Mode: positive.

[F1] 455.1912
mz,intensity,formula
167.0599,15,C11H7N2+
185.0703,19,C11H9N2O+
195.0555,12,C12H7N2O+
212.0807,23,C12H10N3O+
213.0661,20,C12H9N2O2+
262.1341,9,C17H16N3+ (loss of C6H11NO6)
280.1431,100,C17H18N3O+ (loss of C6H9NO5)
281.1465,21,
282.1468,6,
296.1019,47,C16H14N3O3+ (loss of C7H13NO3)
297.1033,9,
308.1373,7,
324.0962,4,C17H14N3O4+ (loss of C6H13NO2)
Assignment: Tentative composition C23H27N4O6+. Observed at 318 s.

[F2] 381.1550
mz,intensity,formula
105.0342,100,C7H5O+
106.0347,11,
118.0437,6,
129.1018,7,
138.1320,4,
146.0347,23,
163.0607,7,C6H11O5+
186.1028,5,
187.1027,4,
231.1234,19,C11H19O5+ (loss of C6H7NaO3)
232.1276,5,
270.1121,4,
280.1429,5,
335.0823,4,
381.1533,18,C17H26NaO8+ (precursor)
Assignment: Tentative composition C17H26NaO8+. This spectrum alone may not be enough to confirm it. Observed at 311 s.

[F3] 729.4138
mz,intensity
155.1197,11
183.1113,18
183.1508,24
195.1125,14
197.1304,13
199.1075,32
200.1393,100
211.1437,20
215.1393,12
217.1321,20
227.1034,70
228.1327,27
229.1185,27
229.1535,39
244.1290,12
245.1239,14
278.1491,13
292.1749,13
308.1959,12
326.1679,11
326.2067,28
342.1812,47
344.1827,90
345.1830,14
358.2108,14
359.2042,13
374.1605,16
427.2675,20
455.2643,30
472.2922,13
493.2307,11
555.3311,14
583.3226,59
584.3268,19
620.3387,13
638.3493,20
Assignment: Mass differences fit C3H9NO2 to 638.3493. Fragments with one fitting formula: 155.1197 C8H15N2O+. No confident formula. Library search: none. Observed at 273 s.

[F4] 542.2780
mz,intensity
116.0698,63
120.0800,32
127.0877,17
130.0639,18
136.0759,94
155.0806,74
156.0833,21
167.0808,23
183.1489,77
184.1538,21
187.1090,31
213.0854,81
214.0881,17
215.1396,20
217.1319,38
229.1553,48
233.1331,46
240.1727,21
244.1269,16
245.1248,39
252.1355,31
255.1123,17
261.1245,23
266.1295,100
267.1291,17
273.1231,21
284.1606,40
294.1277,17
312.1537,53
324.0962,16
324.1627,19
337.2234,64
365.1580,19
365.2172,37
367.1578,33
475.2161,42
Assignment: Candidate ion formulas, none certain: C31H41KN3O3+ (score 0.64, explains 100%). Top candidate: [M+K]+ of C31H41N3O3. Under C31H41KN3O3+: peaks explained: 475.2161 C30H32KN2O+, 367.1578 C23H24KN2+, 365.2172 C18H34KN2O3+, 337.2234 C17H34KN2O2+, 324.1627 C20H22NO3+, 324.0962 C17H19KNO3+, 284.1606 C13H27KNO3+, 267.1291 C15H20KN2+, 245.1248 C9H22KN2O3+, 229.1553 C11H21N2O3+, 217.1319 C13H17N2O+, 215.1396 C10H19N2O3+, 187.1090 C8H15N2O3+, 183.1489 C10H19N2O+, 167.0808 C8H11N2O2+, 155.0806 C7H11N2O2+, 136.0759 C8H10NO+, 130.0639 C9H8N+, 127.0877 C6H11N2O+, 120.0800 C8H10N+, 116.0698 C5H10NO2+. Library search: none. Observed at 282 s.

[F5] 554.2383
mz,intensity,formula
195.0542,5,
213.0640,6,
264.1125,100,C16H14N3O+
265.1152,19,
280.1429,4,
292.1068,63,
293.1081,11,
324.1372,5,
Assignment: Tentative composition C31H32N5O5+. Observed at 304 s.

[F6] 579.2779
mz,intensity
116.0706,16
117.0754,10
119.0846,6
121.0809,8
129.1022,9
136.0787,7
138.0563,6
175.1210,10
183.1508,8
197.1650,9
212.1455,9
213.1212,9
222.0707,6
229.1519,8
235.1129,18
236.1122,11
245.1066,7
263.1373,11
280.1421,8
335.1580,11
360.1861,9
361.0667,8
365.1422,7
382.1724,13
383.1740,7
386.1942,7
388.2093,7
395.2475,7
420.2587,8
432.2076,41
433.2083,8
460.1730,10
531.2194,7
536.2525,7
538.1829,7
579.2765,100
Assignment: Fragments with one fitting formula: 116.0706 C5H10NO2+. No confident formula. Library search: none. Observed at 309 s.

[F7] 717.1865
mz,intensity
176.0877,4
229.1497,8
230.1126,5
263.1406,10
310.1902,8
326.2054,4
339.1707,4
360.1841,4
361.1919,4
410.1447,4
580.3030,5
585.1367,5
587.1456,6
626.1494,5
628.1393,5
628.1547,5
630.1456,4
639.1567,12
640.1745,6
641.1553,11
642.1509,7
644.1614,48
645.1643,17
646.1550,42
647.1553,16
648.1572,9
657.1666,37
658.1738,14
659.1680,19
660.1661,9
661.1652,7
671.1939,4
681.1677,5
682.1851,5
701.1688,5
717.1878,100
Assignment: Mass differences fit C2H4O2 to 657.1666, C2H5NO2 to 642.1509. No confident formula. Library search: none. Observed at 326 s.

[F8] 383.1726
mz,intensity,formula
103.0495,11,C3H7N2O2+
106.9746,11,
110.0806,13,
119.0727,11,
129.1056,11,
130.0616,11,C4H8N3O2+
155.0684,13,
157.0723,11,C5H9N4O2+
159.0892,12,
167.0630,41,
168.0677,13,
176.0746,13,
185.0707,65,C11H9N2O+ (loss of C9H14N2O3)
194.1262,12,
195.0544,20,C12H7N2O+ (loss of C8H16N2O3)
196.0513,19,C11H6N3O+ (loss of C9H17NO3)
212.0788,24,
213.0676,32,
221.0914,11,C11H13N2O3+ (loss of C9H10N2O)
222.1241,14,C11H16N3O2+ (loss of C9H7NO2)
224.0817,13,C13H10N3O+ (loss of C7H13NO3)
237.0893,11,
244.1742,11,
251.1737,11,
262.1343,17,C17H16N3+ (loss of C3H7NO4)
280.1439,100,C17H18N3O+ (loss of C3H5NO3)
281.1458,22,
282.1635,11,C17H20N3O+ (loss of C3H3NO3)
295.0839,11,C15H11N4O3+ (loss of C5H12O)
297.0882,11,C16H13N2O4+ (loss of C4H10N2)
300.2762,13,
301.0536,16,
333.1929,12,
335.2120,11,
381.2424,15,
383.1776,11,
Assignment: C20H23N4O4+; most likely C20H22N4O4 as [M+H]+. No structure assigned. This scan alone may not settle the call. Observed at 328 s.
Possible structures for C20H22N4O4 [M+H]+ (probability): CC(NC(=O)C(NC(=O)c1cc2c(cn1)[nH]c1ccccc12)C(C)C)C(=O)O: 0.47 | something else: 0.53

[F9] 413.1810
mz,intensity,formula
167.0600,18,C11H7N2+
168.0631,5,
181.0744,5,C12H9N2+
185.0724,23,C11H9N2O+
186.0722,5,
195.0531,7,
213.0655,23,C12H9N2O2+
214.0680,4,
248.1180,9,C16H14N3+ (loss of C5H11NO5)
249.1244,6,C13H17N2O3+ (loss of C8H8N2O2)
250.0982,7,C15H12N3O+ (loss of C6H13NO4)
252.0756,11,C14H10N3O2+ (loss of C7H15NO3)
266.1280,100,C16H16N3O+ (loss of C5H9NO4)
267.1315,20,
268.1046,18,
280.1435,4,C17H18N3O+ (loss of C4H7NO4)
294.1224,4,C17H16N3O2+ (loss of C4H9NO3)
324.1361,6,C18H18N3O3+ (loss of C3H7NO2)
325.1349,4,
Assignment: [M+H]+ of C21H24N4O5; probably CC(C)C(NC(=O)c1cc2c(cn1)[nH]c1ccccc12)C(=O)NC(C(=O)O)C(C)O or a near isomer. Observed at 305 s.
Possible structures for C21H24N4O5 [M+H]+ (probability): CC(C)C(NC(=O)c1cc2c(cn1)[nH]c1ccccc12)C(=O)NC(C(=O)O)C(C)O: 0.72 | something else: 0.28

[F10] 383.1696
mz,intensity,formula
81.0738,8,
93.0711,9,C7H9+
102.0873,7,
110.0728,8,
128.1093,9,
132.0767,11,C4H10N3O2+
153.0502,8,
167.0598,36,C11H7N2+
167.1798,9,
169.0793,8,
173.1093,9,C11H13N2+
185.0715,35,C11H9N2O+ (loss of C9H14N2O3)
189.0173,7,
192.0656,7,C10H10NO3+ (loss of C10H13N3O)
204.1364,8,
208.1031,8,
213.0640,22,
219.0706,16,
224.0828,15,C13H10N3O+ (loss of C7H13NO3)
225.0858,8,C10H13N2O4+ (loss of C10H10N2)
248.1168,17,C16H14N3+ (loss of C4H9NO4)
251.0113,8,
253.0499,8,C15H9O4+ (loss of C5H14N4)
266.1278,100,C16H16N3O+ (loss of C4H7NO3)
266.9136,8,
267.1312,16,
268.1295,12,
283.0466,7,C13H7N4O4+ (loss of C7H16)
294.1101,9,C18H16NO3+ (loss of C2H7N3O)
303.1142,11,C19H15N2O2+ (loss of CH8N2O2)
319.0423,9,
320.0206,8,
321.0372,10,
331.2205,8,
339.0638,8,
365.1538,8,
Assignment: Tentatively CC(NC(=O)C(NC(=O)c1cc2c(cn1)[nH]c1ccccc12)C(C)C)C(=O)O or a related isomer (C20H22N4O4, [M+H]+). This scan alone may not settle the call. Observed at 318 s.
Possible structures for C20H22N4O4 [M+H]+ (probability): CC(NC(=O)C(NC(=O)c1cc2c(cn1)[nH]c1ccccc12)C(C)C)C(=O)O: 0.59 | something else: 0.41

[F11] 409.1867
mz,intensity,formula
84.0430,4,
97.9939,5,
121.1006,4,C9H13+
122.1089,4,
129.1034,11,C6H13N2O+
166.0125,4,C7H4NO4+
167.0601,17,C11H7N2+
168.0712,5,
185.0688,26,
186.1223,5,C8H16N3O2+
195.0558,10,C12H7N2O+
213.0645,23,
221.1160,5,
223.0910,4,
226.1237,4,C15H16NO+ (loss of C7H9N3O3)
248.1190,12,C16H14N3+ (loss of C6H11NO4)
249.1264,5,
253.0910,5,C10H13N4O4+ (loss of C12H12)
266.1286,100,C16H16N3O+ (loss of C6H9NO3)
267.1293,13,
280.1431,5,C17H18N3O+ (loss of C5H7NO3)
308.1425,4,C18H18N3O2+ (loss of C4H7NO2)
318.7880,4,
356.1606,4,C19H22N3O4+ (loss of C3H3N)
Assignment: Tentatively CC(C)C(NC(=O)c1cc2c(cn1)[nH]c1ccccc12)C(=O)N1CCCC1C(=O)O or a related isomer (C22H24N4O4, [M+H]+). This scan alone may not settle the call. Observed at 331 s.
Possible structures for C22H24N4O4 [M+H]+ (probability): CC(C)C(NC(=O)c1cc2c(cn1)[nH]c1ccccc12)C(=O)N1CCCC1C(=O)O: 0.57 | something else: 0.43

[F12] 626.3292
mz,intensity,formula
116.0702,15,C5H10NO2+
183.1494,55,C10H19N2O+
184.1497,7,
188.0445,8,C9H6N3O2+
206.0555,16,C9H8N3O3+
211.1432,45,C11H19N2O2+
212.1477,5,
215.1366,4,
229.1543,21,C11H21N2O3+
230.1092,5,
273.1341,100,
274.1374,22,
301.1286,69,
302.1303,12,
326.2055,22,
327.2098,5,
360.1909,5,
398.1804,16,
399.1831,7,
457.9948,4,
478.9860,6,
540.0042,4,
541.0040,11,
542.0051,5,
559.0219,5,
622.0255,7,
623.0310,81,
624.0317,34,
Assignment: C31H44N7O7+; most likely C31H43N7O7 as [M+H]+. No structure assigned. Observed at 281 s.

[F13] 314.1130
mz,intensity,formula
140.0490,6,C10H6N+ (loss of C6H10N2O4)
167.0605,100,C11H7N2+ (loss of C5H9NO4)
168.0641,11,
185.0710,94,C11H9N2O+ (loss of C5H7NO3)
186.0747,10,
195.0551,16,C12H7N2O+ (loss of C4H9NO3)
213.0648,28,C12H9N2O2+ (loss of C4H7NO2)
214.0656,6,
250.0971,14,C15H12N3O+ (loss of CH2O2 + H2O)
268.1071,12,C15H14N3O2+ (loss of CH2O2)
Assignment: [M+H]+ of C16H15N3O4; best candidate, uncertain: CC(O)C(NC(=O)c1cc2c(cn1)[nH]c1ccccc12)C(=O)O. Observed at 278 s.
Possible structures for C16H15N3O4 [M+H]+ (probability): CC(O)C(NC(=O)c1cc2c(cn1)[nH]c1ccccc12)C(=O)O: 0.61 | CC(O)C(NC(=O)c1nccc2c1[nH]c1ccccc12)C(=O)O (in silico): 0.04 | something else: 0.35

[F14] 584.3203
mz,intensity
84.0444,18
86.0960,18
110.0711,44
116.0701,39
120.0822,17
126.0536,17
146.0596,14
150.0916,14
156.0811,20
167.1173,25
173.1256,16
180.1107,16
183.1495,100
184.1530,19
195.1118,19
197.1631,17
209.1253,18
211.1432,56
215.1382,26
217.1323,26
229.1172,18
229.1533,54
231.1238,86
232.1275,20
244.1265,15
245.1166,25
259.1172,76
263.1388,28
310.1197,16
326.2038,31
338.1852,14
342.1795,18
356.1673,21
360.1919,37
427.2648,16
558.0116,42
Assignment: Fragments with one fitting formula: 116.0701 C5H10NO2+, 86.0960 C5H12N+. No confident formula. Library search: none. Observed at 276 s.

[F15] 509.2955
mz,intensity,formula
86.0957,5,C5H12N+
110.0718,5,C5H8N3+
116.0716,26,C5H10NO2+
120.0818,5,C8H10N+
136.0756,6,C8H10NO+
156.1020,20,C8H14NO2+
157.1076,6,
169.0822,5,C4H13N2O5+
183.1487,31,C10H19N2O+
184.0971,11,C9H14NO3+
184.1398,5,
187.1082,4,C8H15N2O3+
189.0719,4,C15H9+
192.0767,5,C9H10N3O2+
195.1116,6,C10H15N2O2+
201.1154,5,
211.1432,9,C11H19N2O2+
215.1381,5,C10H19N2O3+
222.1330,4,C9H20NO5+
223.1534,6,
229.1541,29,C11H21N2O3+
230.1594,5,
239.1395,7,C12H19N2O3+
252.1492,6,C16H18N3+
253.1544,10,C13H21N2O3+
281.1498,100,C14H21N2O4+
282.1520,23,
283.1552,6,
326.2038,13,
366.2461,8,
378.2022,5,
Assignment: C25H41N4O7+; most likely C25H40N4O7 as [M+H]+. No structure assigned. Observed at 278 s.

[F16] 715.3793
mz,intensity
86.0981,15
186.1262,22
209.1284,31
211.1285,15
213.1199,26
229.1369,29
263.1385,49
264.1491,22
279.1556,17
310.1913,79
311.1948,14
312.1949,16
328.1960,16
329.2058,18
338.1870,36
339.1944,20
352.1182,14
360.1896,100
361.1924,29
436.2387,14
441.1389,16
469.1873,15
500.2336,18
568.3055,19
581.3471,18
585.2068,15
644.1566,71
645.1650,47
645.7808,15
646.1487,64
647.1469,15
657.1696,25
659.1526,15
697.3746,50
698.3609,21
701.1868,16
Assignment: Mass differences fit H2O to 697.3746. Fragments with one fitting formula: 86.0981 C5H12N+. No confident formula. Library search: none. Observed at 322 s.

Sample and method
Source given for the study: environmental samples
MS platform: maXis
Preparation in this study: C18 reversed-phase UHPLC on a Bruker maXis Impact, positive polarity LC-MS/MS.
Material: bacterial isolate
Setting: cave
Project: Cave Bacteria Metabolic Profiling
